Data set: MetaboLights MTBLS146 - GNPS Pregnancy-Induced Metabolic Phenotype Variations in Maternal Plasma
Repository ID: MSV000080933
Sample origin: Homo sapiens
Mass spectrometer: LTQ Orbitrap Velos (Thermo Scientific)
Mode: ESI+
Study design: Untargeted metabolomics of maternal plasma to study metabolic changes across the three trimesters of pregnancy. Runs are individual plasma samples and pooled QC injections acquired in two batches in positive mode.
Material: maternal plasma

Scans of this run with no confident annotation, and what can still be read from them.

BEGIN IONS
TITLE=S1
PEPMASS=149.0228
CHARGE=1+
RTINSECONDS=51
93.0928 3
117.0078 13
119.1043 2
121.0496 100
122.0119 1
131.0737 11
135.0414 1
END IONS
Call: Ion formula probably C8H5O3+. This scan alone may not settle the call. Much of the strong signal is not assigned to this ion.

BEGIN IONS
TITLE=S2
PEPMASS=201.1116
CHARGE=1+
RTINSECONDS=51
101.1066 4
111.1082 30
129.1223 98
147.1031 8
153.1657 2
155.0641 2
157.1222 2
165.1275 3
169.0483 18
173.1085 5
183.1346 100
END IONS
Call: Ion formula probably C10H17O4+. This scan alone may not settle the call. Much of the strong signal is not assigned to this ion.

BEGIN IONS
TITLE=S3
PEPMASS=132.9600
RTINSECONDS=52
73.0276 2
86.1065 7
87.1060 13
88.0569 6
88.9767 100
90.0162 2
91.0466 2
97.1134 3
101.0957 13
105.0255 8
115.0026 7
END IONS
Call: Reads as inorganic or metal-containing ion. This scan alone may not settle the call. Estimated probability 0.78.

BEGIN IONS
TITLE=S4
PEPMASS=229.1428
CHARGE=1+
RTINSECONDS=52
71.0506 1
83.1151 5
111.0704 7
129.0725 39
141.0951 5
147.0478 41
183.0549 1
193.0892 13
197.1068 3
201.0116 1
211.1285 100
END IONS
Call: Ion formula probably C12H21O4+. This scan alone may not settle the call.

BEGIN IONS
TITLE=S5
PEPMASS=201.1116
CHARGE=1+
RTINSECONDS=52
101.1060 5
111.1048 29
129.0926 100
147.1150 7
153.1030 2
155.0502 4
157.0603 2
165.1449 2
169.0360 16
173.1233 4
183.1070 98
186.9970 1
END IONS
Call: Ion formula probably C10H17O4+. This scan alone may not settle the call. Much of the strong signal is not assigned to this ion.

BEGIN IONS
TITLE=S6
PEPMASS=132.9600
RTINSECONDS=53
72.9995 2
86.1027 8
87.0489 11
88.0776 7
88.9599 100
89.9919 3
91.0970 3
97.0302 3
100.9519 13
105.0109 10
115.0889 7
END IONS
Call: Reads as inorganic or metal-containing ion. This scan alone may not settle the call. Estimated probability 0.78.

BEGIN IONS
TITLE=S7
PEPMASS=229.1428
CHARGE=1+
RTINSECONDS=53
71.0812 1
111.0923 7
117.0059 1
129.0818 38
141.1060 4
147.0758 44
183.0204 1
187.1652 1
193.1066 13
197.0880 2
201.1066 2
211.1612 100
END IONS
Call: Ion formula probably C12H21O4+. This scan alone may not settle the call. Much of the strong signal is not assigned to this ion.

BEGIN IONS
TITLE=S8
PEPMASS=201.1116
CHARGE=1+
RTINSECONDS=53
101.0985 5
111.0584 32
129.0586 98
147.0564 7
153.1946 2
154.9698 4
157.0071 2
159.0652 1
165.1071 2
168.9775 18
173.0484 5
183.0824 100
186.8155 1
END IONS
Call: Ion formula probably C10H17O4+. This scan alone may not settle the call. Much of the strong signal is not assigned to this ion.

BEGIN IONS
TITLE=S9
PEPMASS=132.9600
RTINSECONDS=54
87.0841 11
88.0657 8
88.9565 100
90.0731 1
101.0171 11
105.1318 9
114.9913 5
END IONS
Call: Reads as inorganic or metal-containing ion. This scan alone may not settle the call. Estimated probability 0.78.

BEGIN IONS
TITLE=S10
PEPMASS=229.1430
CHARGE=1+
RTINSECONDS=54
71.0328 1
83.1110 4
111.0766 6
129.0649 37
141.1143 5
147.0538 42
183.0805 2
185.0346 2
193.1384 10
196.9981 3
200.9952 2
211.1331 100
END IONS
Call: Ion formula probably C12H21O4+. This scan alone may not settle the call. Estimated probability 0.86.
Assigned peaks: 211.1331 = C12H19O3+ (loss of H2O)

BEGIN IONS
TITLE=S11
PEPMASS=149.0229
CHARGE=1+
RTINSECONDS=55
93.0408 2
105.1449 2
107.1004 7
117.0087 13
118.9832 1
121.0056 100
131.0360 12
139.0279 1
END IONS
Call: Ion formula probably C8H5O3+. This scan alone may not settle the call. Much of the strong signal is not assigned to this ion.

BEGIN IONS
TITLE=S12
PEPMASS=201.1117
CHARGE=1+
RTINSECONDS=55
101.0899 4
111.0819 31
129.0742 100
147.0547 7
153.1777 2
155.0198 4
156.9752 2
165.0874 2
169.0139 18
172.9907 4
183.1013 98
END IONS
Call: Ion formula probably C10H17O4+. This scan alone may not settle the call. Estimated probability 0.72.
Assigned peaks: 111.0819 = C7H11O+ (loss of C3H6O3); 183.1013 = C10H15O3+ (loss of H2O)

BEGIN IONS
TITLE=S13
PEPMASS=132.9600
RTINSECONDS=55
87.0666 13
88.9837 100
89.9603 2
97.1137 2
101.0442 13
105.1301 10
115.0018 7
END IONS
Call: Reads as inorganic or metal-containing ion. This scan alone may not settle the call. Estimated probability 0.78.

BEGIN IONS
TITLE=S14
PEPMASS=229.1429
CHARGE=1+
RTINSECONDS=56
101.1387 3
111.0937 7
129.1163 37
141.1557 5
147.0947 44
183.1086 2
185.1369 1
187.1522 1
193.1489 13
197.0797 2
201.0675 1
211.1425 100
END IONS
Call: Ion formula probably C12H21O4+. This scan alone may not settle the call. Much of the strong signal is not assigned to this ion.

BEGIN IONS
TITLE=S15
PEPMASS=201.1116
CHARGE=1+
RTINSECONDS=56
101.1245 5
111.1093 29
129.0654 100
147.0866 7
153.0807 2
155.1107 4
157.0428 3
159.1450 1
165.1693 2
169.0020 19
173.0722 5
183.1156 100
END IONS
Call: Ion formula probably C10H17O4+. This scan alone may not settle the call. Much of the strong signal is not assigned to this ion.

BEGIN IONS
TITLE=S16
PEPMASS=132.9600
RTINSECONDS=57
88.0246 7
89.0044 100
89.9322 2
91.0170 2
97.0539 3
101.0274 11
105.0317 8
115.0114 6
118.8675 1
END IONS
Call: Reads as inorganic or metal-containing ion. This scan alone may not settle the call. Estimated probability 0.78.

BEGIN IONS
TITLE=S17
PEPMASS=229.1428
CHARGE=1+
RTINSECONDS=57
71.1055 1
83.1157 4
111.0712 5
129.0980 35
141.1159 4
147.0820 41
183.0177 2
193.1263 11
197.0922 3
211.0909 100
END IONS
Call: Ion formula probably C12H21O4+. This scan alone may not settle the call. Much of the strong signal is not assigned to this ion.

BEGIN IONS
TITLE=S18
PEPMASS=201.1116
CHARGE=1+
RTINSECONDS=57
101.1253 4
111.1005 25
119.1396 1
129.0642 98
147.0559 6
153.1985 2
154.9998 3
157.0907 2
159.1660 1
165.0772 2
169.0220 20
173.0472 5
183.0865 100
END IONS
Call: Ion formula probably C10H17O4+. This scan alone may not settle the call. Much of the strong signal is not assigned to this ion.

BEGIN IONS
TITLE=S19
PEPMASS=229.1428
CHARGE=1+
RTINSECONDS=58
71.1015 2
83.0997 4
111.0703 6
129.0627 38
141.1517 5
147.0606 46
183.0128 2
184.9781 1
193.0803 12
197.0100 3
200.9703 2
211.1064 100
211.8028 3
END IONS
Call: Composition C12H21O4+; not identified further. This scan alone may not settle the call. Much of the strong signal is not assigned to this ion.

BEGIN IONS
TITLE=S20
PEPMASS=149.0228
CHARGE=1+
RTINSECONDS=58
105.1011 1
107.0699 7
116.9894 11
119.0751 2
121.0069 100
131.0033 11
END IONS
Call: Ion formula probably C8H5O3+. This scan alone may not settle the call. Much of the strong signal is not assigned to this ion.

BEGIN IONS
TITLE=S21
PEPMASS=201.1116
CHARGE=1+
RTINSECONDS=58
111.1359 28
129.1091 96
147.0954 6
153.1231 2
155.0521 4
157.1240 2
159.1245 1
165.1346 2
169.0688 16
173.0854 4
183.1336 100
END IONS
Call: Ion formula probably C10H17O4+. This scan alone may not settle the call. Much of the strong signal is not assigned to this ion.

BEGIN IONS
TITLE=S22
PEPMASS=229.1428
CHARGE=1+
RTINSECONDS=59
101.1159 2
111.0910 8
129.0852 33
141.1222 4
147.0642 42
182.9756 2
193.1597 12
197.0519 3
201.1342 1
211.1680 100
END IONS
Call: Ion formula probably C12H21O4+. This scan alone may not settle the call. Much of the strong signal is not assigned to this ion.

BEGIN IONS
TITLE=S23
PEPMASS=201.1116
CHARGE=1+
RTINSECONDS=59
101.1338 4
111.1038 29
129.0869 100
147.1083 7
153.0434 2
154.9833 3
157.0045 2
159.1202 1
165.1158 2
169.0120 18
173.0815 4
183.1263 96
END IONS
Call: Ion formula probably C10H17O4+. This scan alone may not settle the call. Much of the strong signal is not assigned to this ion.

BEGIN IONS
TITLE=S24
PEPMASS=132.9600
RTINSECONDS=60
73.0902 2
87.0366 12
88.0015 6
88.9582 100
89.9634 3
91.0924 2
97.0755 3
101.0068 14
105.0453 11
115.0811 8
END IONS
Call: Reads as inorganic or metal-containing ion. This scan alone may not settle the call. Estimated probability 0.78.

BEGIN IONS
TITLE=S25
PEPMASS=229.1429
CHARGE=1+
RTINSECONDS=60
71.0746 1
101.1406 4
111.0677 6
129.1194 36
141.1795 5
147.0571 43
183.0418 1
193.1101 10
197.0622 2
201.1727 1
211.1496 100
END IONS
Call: Composition C12H21O4+; not identified further. This scan alone may not settle the call. Much of the strong signal is not assigned to this ion.

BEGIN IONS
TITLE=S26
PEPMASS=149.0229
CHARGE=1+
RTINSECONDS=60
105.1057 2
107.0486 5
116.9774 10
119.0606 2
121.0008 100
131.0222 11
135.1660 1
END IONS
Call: Ion formula probably C8H5O3+. This scan alone may not settle the call. Much of the strong signal is not assigned to this ion.

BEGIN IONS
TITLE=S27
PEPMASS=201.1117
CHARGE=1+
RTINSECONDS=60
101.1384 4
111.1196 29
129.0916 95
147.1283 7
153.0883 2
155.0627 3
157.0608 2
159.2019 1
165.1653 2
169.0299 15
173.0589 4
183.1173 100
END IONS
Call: Ion formula probably C10H17O4+. This scan alone may not settle the call. Much of the strong signal is not assigned to this ion.

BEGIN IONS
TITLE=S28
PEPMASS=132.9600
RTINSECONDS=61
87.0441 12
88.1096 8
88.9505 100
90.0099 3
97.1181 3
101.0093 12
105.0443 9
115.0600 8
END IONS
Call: Reads as inorganic or metal-containing ion. This scan alone may not settle the call. Estimated probability 0.78.

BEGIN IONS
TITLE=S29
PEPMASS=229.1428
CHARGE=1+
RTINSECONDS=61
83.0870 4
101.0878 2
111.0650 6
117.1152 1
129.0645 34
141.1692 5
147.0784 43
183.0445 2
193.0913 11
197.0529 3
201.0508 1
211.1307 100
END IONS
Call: Ion formula probably C12H21O4+. This scan alone may not settle the call.
